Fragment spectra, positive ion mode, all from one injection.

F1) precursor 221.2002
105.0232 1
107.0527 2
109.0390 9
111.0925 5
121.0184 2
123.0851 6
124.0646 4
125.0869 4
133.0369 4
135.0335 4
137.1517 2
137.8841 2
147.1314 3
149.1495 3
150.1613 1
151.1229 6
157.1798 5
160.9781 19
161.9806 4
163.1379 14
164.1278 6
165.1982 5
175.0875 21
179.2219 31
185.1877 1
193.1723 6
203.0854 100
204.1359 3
By mass alone: 164.1278 C7H18NO3+, 151.1229 C9H15N2+. It comes off at 14.4 min.

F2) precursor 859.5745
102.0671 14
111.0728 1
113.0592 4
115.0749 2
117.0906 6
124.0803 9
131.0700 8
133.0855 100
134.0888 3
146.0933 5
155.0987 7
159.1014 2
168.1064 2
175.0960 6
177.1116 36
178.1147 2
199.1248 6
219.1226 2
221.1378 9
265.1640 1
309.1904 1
By mass alone: 133.0855 C6H13O3+, 131.0700 C6H11O3+, 117.0906 C6H13O2+. Commonly read as 133.0855 (polyethylene glycol unit), though other structures fit. It comes off at 5.5 min.

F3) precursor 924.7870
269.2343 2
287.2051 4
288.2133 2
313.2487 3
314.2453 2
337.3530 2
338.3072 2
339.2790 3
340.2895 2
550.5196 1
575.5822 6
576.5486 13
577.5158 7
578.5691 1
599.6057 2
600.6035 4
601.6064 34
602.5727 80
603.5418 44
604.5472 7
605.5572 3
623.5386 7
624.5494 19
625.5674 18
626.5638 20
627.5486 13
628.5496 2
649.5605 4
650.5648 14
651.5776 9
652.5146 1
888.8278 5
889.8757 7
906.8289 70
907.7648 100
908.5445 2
Ion formula probably C59H104NO6+. What was isolated is the M+2 isotope of that ion. It comes off at 27.0 min.

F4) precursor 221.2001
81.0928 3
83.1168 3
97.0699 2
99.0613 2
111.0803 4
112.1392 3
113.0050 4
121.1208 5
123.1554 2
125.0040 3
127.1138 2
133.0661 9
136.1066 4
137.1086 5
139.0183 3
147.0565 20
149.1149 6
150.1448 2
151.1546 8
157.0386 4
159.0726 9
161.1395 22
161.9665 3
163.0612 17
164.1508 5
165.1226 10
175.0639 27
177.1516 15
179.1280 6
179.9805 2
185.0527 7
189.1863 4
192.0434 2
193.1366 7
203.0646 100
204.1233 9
No confident match or formula. It comes off at 15.5 min.

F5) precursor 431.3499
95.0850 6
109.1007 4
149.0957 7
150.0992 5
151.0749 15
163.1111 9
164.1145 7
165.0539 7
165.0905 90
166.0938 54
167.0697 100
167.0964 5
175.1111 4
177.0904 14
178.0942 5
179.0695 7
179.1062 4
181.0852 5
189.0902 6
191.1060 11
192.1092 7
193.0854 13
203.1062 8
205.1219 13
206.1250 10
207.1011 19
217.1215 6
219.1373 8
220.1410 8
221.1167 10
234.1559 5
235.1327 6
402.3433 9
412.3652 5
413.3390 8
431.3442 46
Ion formula probably C28H47O3+. This scan alone may not settle the call. It comes off at 15.6 min.
Possible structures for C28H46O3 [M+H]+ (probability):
- CC(=CCC1=C(O)C(C)=C(C)C(=O)C1=O)CCCC(C)CCCC(C)CCCC(C)C 0.16
- CC1=C(C)C2=C(CCC(C)(CCCC(C)CCCC(C)CCCC(C)C)O2)C(=O)C1=O 0.12
- none of these 0.72
Peak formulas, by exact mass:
- 413.3390 C28H45O2+ (loss of H2O)
- 235.1327 C14H19O3+
- 221.1167 C13H17O3+
- 219.1373 C14H19O2+
- 217.1215 C14H17O2+
- 207.1011 C12H15O3+
- 205.1219 C13H17O2+
- 203.1062 C13H15O2+
- 193.0854 C11H13O3+
- 191.1060 C12H15O2+
- 189.0902 C12H13O2+
- 181.0852 C10H13O3+
- 179.1062 C11H15O2+
- 179.0695 C10H11O3+
- 177.0904 C11H13O2+
- 167.0697 C9H11O3+
- 165.0905 C10H13O2+
- 165.0539 C9H9O3+
- 163.1111 C11H15O+
- 151.0749 C9H11O2+
- 149.0957 C10H13O+
- 109.1007 C8H13+
- 95.0850 C7H11+

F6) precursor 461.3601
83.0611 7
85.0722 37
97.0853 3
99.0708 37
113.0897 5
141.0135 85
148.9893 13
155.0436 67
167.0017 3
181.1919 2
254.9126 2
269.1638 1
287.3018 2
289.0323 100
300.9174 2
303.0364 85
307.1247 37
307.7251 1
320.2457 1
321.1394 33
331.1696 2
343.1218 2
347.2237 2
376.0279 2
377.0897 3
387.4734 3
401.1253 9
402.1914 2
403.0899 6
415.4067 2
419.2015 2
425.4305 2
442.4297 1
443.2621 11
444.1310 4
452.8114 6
Ion formula probably C29H49O4+. Another ion of the same compound would help confirm this. Much of the strong signal is not assigned to this ion. It comes off at 31.6 min.

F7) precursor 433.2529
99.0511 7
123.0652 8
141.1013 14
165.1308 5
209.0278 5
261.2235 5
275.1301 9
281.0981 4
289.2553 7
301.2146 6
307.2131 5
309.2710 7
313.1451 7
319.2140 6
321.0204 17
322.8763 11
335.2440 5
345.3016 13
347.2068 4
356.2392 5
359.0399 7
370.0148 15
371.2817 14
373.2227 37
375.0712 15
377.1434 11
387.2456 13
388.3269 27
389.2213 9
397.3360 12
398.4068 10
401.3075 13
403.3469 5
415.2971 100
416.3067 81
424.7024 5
By mass alone: 141.1013 C7H13N2O+, 123.0652 C4H11O4+. It comes off at 3.3 min.

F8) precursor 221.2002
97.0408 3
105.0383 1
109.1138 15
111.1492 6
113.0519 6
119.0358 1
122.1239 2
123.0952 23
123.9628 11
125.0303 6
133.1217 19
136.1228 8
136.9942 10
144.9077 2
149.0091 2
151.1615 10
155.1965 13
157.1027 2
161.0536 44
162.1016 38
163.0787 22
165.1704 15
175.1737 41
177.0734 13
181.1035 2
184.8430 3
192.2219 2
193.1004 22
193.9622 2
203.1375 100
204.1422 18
No confident match or formula. It comes off at 33.8 min.

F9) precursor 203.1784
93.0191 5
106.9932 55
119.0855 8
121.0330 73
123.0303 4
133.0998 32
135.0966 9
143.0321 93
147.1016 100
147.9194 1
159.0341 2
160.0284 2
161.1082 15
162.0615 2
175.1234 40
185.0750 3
Ion formula probably C15H23+. May be an in-source fragment. Much of the strong signal is not assigned to this ion. It comes off at 28.4 min.

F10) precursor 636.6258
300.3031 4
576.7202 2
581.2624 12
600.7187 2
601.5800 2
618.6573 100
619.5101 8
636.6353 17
Ion formula probably C41H82NO3+. Another ion of the same compound would help confirm this. Much of the strong signal is not assigned to this ion. It comes off at 24.7 min.

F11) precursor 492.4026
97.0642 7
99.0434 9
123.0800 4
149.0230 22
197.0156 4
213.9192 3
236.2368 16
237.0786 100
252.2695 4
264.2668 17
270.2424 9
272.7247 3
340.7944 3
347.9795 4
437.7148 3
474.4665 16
By mass alone: 99.0434 C5H7O2+, 97.0642 C6H9O+. It comes off at 15.3 min.

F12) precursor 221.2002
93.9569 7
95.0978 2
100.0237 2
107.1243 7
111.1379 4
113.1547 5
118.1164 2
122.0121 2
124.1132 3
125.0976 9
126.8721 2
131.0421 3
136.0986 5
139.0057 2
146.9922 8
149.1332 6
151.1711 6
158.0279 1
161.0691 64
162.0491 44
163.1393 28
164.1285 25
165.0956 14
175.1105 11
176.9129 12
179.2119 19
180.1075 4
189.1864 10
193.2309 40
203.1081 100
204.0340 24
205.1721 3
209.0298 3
Ion formula probably C14H25N2+. This scan alone may not settle the call. Much of the strong signal is not assigned to this ion. It comes off at 24.7 min.

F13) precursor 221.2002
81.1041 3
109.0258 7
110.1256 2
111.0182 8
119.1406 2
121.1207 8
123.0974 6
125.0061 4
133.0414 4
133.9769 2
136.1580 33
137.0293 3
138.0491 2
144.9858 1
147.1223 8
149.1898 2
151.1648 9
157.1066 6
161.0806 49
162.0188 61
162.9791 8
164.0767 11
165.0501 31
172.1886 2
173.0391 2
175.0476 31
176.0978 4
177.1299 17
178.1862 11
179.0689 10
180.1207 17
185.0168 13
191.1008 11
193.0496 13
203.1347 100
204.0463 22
Not annotated. It comes off at 30.9 min.

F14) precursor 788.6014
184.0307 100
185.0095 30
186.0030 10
Ion formula probably C44H85NO8P+. What was isolated is the M+2 isotope of that ion. It comes off at 20.7 min.

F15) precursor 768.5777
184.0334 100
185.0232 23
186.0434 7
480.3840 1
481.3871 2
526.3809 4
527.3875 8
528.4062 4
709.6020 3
Ion formula probably C44H81NO7P+. What was isolated is the M+2 isotope of that ion. It comes off at 19.4 min.

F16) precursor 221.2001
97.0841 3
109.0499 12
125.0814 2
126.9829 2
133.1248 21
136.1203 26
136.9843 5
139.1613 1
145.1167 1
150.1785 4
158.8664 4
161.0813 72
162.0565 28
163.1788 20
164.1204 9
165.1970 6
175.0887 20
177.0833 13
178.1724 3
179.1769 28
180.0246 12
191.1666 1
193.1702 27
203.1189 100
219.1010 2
Precursor loses C2H4 to 193.1702. It comes off at 32.6 min.

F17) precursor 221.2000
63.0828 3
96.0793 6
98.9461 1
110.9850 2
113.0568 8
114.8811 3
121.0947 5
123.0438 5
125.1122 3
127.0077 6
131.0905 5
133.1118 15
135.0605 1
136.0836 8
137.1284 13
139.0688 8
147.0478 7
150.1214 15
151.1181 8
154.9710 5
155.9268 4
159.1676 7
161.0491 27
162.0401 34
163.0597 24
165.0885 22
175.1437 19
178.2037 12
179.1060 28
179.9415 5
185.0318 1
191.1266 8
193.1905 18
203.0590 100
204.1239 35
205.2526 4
No annotation. It comes off at 29.9 min.

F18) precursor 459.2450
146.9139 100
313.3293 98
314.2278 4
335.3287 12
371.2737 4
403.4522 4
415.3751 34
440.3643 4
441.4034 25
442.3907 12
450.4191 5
Ion formula probably C21H41NaO7P+. This scan alone may not settle the call. It comes off at 7.5 min.

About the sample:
Acquired on: LTQ Velos ETD
Method: LC-MS/MS lipidomics positive mode
Run type: pooled QC
Title: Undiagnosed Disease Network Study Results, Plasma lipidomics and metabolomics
